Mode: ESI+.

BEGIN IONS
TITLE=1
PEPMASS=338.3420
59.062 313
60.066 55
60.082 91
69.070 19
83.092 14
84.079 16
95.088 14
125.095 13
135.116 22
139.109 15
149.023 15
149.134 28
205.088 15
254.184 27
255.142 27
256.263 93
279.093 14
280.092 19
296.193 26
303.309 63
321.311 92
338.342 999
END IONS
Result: Tentative composition C22H44NO+. This scan alone may not settle the call. Retention time: 3.8 min.

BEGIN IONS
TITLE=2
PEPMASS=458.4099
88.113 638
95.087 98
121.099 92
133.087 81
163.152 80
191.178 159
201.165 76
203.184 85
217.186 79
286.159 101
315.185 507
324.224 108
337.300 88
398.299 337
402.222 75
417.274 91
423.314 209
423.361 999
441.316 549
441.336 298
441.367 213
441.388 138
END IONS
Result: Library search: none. No confident formula. Low-mass fragments fit 88.113 C5H14N+. Retention time: 3.8 min.

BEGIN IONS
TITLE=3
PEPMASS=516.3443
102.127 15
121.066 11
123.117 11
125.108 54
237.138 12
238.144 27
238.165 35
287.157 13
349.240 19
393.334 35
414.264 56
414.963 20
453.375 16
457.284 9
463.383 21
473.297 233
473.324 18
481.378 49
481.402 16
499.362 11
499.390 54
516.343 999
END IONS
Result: Tentative composition C25H52NNaO6P+. This scan alone may not settle the call. Retention time: 3.8 min.

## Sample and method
Source: Homo sapiens
Material: HuH-7_Lok liver cell line cells
Genotype: PPP1R3B knockdown (shRNA)
Dose: 200 µM oleate for 24 h
Treatment: BSA-oleate
Strain: HuH-7_Lok
Medium: delipidated serum DMEM
Project: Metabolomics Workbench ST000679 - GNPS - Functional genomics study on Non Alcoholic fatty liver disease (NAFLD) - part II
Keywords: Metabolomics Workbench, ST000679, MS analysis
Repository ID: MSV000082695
